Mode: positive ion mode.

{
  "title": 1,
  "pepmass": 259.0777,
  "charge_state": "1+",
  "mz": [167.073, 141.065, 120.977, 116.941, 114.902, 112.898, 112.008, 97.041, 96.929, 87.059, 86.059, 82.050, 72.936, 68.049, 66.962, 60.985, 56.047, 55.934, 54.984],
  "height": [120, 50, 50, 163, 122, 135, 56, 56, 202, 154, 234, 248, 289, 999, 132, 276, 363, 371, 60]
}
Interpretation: Fragments with one fitting formula: 97.041 C4H5N2O+, 86.059 C4H8NO+. No formula scored well. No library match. It comes off at 28 s.

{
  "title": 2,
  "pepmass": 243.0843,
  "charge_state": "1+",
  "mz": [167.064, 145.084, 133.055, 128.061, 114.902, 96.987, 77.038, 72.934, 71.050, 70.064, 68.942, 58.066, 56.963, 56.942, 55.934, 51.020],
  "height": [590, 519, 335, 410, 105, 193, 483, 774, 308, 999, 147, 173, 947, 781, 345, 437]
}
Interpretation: Fragments with one fitting formula: 70.064 C4H8N+, 58.066 C3H8N+. No formula scored well. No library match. It comes off at 39 s.

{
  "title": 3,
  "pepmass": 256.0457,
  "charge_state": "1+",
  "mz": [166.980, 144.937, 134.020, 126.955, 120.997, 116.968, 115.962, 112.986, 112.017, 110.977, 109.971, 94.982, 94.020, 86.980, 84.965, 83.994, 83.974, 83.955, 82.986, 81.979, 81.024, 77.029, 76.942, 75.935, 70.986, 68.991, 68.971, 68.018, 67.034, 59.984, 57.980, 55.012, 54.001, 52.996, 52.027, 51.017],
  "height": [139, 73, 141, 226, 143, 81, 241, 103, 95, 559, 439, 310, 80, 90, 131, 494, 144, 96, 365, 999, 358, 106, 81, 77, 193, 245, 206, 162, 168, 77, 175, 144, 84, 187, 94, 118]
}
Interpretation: Likely inorganic or metal-containing ion. This scan alone may not settle the call. Estimated probability 0.78. It comes off at 65 s.

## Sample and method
Organism: Antarctic bacteria
Instrument: Agilent QTOF
Preparation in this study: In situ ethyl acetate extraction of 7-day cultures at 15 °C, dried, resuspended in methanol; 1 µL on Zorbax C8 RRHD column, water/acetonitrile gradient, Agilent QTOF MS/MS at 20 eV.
This injection: medium: CGA
Dataset: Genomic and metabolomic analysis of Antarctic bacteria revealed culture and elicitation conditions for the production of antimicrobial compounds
